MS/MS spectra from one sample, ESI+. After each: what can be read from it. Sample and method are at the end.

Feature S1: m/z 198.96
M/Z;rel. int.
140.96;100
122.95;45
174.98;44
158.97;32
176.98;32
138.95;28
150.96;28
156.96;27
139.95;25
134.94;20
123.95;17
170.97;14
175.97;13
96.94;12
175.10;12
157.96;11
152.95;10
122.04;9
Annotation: Reads as inorganic or metal-containing ion. This scan alone may not settle the call. Retention 6.2 min.

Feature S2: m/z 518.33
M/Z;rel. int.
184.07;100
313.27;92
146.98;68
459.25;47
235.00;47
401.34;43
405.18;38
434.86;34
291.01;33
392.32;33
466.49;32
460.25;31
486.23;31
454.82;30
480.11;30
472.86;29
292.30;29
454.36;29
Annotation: The ion is C24H50NNaO7P+. This scan alone may not settle the call. Retention 6.2 min.

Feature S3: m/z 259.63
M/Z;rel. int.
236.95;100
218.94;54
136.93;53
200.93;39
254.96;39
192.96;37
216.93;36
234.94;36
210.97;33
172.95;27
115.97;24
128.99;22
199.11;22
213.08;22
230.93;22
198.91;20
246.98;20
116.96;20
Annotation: Reads as inorganic or metal-containing ion. Retention 6.3 min.

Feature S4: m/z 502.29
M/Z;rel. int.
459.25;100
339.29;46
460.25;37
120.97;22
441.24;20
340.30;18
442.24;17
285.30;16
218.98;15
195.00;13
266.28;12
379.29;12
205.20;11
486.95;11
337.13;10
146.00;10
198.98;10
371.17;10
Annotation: Best ion formula, uncertain: C23H46NNaO7P+. Retention 6.4 min.

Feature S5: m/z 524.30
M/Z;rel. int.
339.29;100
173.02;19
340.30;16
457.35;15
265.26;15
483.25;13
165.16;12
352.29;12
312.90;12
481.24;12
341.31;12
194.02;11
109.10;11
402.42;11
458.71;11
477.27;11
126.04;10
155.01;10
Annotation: Best ion formula, uncertain: C24H47NO9P+. This scan alone may not settle the call. Retention 6.2 min.

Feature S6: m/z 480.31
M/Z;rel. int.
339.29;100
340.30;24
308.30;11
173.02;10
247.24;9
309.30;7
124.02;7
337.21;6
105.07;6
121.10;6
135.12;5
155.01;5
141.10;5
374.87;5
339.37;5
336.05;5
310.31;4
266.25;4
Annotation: The ion is C23H47NO7P+. Retention 6.3 min.

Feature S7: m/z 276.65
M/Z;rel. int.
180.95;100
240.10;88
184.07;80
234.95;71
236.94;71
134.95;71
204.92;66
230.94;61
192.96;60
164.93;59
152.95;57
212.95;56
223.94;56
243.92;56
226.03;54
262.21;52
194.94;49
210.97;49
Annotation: Reads as inorganic or metal-containing ion. Retention 6.3 min.

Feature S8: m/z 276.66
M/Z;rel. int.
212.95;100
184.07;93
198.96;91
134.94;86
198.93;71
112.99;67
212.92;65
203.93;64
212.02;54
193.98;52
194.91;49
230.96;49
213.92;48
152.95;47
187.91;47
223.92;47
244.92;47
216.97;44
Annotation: Reads as inorganic or metal-containing ion. Retention 6.3 min.

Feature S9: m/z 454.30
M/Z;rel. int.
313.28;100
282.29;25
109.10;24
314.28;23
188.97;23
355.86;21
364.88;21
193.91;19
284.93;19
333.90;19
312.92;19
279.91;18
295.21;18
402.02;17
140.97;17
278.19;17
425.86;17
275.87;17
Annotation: The ion is C21H45NO7P+. This scan alone may not settle the call. Retention 6.2 min.

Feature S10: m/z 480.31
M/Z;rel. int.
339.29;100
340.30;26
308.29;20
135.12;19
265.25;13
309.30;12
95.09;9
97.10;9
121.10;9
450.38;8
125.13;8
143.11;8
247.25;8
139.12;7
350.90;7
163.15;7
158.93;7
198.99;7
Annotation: Best ion formula, uncertain: C23H47NO7P+. Retention 6.3 min.

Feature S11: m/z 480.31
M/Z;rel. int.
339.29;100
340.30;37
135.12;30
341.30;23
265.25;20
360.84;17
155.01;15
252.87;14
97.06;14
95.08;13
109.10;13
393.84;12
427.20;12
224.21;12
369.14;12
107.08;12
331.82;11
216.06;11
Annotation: Best ion formula, uncertain: C23H47NO7P+. Retention 6.2 min.

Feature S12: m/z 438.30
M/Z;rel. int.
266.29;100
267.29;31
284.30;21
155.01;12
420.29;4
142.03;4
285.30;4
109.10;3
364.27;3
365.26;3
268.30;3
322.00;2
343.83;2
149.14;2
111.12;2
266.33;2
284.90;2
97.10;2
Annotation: The ion is C21H45NO6P+. Retention 6.4 min.

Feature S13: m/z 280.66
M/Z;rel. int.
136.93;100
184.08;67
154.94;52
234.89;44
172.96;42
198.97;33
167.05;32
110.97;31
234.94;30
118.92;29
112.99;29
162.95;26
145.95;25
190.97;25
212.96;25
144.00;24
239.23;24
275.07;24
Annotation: Reads as inorganic or metal-containing ion. Retention 6.4 min.

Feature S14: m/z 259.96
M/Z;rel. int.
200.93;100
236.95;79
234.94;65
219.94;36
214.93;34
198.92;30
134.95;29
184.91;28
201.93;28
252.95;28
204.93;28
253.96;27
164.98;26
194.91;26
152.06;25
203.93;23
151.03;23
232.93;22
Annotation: Reads as inorganic or metal-containing ion. Retention 6.1 min.

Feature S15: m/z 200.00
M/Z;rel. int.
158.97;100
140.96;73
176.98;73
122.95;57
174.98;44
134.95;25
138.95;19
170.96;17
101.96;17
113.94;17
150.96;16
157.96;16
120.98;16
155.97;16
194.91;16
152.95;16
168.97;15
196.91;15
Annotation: Reads as inorganic or metal-containing ion. Retention 6.2 min.

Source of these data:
Source: Homo sapiens
Acquired on: maXis
Study design: Longitudinal sputum samples from a single cystic fibrosis patient over about four years, covering four pulmonary exacerbation events. The study asks whether lipids and other metabolites track exacerbation, treatment and stable states in this individual.
This injection: clinical group: cystic fibrosis; extract: ethyl acetate then methanol; method: maXis qTOF, positive mode; material: sputum
Dataset: 4y longitudinal
MassIVE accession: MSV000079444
